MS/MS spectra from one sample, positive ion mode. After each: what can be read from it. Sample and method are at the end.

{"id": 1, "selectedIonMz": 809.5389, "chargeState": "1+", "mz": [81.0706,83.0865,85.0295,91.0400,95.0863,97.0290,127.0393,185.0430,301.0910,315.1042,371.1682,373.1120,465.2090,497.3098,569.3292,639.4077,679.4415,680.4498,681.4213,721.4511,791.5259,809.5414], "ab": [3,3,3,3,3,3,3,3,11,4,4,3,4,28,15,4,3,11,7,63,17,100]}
Low-mass fragments fit 97.0290 C5H5O2+, 91.0400 C3H7O3+, 85.0295 C4H5O2+, 81.0706 C6H9+. No confident formula. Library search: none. Retention 7.2 min.

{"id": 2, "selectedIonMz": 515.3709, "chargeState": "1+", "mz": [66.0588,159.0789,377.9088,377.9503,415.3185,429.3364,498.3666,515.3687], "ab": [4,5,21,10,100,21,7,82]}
Candidate ion formulas, none certain: C30H52NaO5+ (58% of fragment height). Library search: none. Retention 7.3 min.

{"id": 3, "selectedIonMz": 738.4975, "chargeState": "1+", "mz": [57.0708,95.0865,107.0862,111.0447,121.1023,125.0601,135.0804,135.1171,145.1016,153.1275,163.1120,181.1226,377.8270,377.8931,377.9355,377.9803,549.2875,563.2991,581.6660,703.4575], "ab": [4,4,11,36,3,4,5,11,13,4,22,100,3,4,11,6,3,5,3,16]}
Low-mass fragments fit 145.1016 C11H13+, 135.1171 C10H15+, 111.0447 C6H7O2+, 107.0862 C8H11+. No confident formula. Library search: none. Retention 7.2 min.

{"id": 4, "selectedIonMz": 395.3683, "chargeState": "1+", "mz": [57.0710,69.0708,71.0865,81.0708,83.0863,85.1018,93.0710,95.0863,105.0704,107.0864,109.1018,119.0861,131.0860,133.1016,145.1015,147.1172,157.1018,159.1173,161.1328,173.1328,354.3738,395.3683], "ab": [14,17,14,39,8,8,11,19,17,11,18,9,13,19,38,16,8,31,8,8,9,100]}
Likely formula C29H50O2 ([M+H-2H2O]+, ion C29H47+). Likely class: Steroids and steroid derivatives. Retention 7.2 min.
Peak formulas, by exact mass: m/z 395.3683 C29H47+ precursor; m/z 173.1328 C13H17+; m/z 161.1328 C12H17+; m/z 159.1173 C12H15+; m/z 157.1018 C12H13+; m/z 147.1172 C11H15+; m/z 145.1015 C11H13+; m/z 131.0860 C10H11+; m/z 119.0861 C9H11+; m/z 109.1018 C8H13+; m/z 107.0864 C8H11+; m/z 105.0704 C8H9+; m/z 95.0863 C7H11+; m/z 93.0710 C7H9+; m/z 85.1018 C6H13+; m/z 83.0863 C6H11+; m/z 81.0708 C6H9+; m/z 71.0865 C5H11+; m/z 69.0708 C5H9+; m/z 57.0710 C4H9+

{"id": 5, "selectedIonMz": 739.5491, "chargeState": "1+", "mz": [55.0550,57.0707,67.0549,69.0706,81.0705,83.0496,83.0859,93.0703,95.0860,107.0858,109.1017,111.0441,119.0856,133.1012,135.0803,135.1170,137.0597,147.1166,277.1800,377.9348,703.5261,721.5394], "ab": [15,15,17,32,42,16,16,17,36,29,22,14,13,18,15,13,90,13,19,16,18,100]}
Tentative composition C46H75O7+. Retention 7.4 min.
Peak formulas, by exact mass: m/z 721.5394 C46H73O6+ (loss of H2O); m/z 277.1800 C17H25O3+; m/z 147.1166 C11H15+; m/z 137.0597 C8H9O2+; m/z 135.1170 C10H15+; m/z 135.0803 C9H11O+; m/z 119.0856 C9H11+; m/z 111.0441 C6H7O2+; m/z 109.1017 C8H13+; m/z 107.0858 C8H11+; m/z 95.0860 C7H11+; m/z 93.0703 C7H9+; m/z 83.0859 C6H11+; m/z 83.0496 C5H7O+; m/z 81.0705 C6H9+; m/z 69.0706 C5H9+; m/z 67.0549 C5H7+; m/z 57.0707 C4H9+; m/z 55.0550 C4H7+

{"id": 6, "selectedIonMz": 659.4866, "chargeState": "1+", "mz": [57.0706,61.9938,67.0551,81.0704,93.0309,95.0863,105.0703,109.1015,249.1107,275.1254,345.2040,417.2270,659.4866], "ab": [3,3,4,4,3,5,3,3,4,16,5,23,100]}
Low-mass fragments fit 109.1015 C8H13+, 105.0703 C8H9+, 95.0863 C7H11+, 81.0704 C6H9+, 67.0551 C5H7+, 57.0706 C4H9+. Candidate ion formulas, none certain: C38H68NaO7+ (94% of fragment height). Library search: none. Retention 7.3 min.

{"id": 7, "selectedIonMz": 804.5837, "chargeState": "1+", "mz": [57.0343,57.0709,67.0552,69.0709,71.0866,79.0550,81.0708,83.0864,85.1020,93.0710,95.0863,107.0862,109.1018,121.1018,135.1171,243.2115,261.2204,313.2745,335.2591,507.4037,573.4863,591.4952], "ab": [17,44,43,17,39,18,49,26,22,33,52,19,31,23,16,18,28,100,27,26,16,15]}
Low-mass fragments fit 135.1171 C10H15+, 109.1018 C8H13+, 107.0862 C8H11+, 95.0863 C7H11+, 93.0710 C7H9+, 85.1020 C6H13+, 83.0864 C6H11+, 81.0708 C6H9+, 79.0550 C6H7+, 71.0866 C5H11+, 69.0709 C5H9+, 67.0552 C5H7+, 57.0709 C4H9+, 57.0343 C3H5O+. No confident formula. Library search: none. Retention 7.2 min.

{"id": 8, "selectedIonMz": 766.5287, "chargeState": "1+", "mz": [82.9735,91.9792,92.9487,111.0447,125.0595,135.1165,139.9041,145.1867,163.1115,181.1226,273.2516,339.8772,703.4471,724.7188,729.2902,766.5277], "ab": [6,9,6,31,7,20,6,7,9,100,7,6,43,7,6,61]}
Low-mass fragments fit 135.1165 C10H15+, 111.0447 C6H7O2+. No confident formula. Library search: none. Retention 7.3 min.

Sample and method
Sample origin: Jatropha mahafalensis
Acquired on: Q Exactive
Extract: ethyl acetate (100%)
Material: leaves
Method: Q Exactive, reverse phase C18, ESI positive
Title: sdiv ecometabolomics toydataset
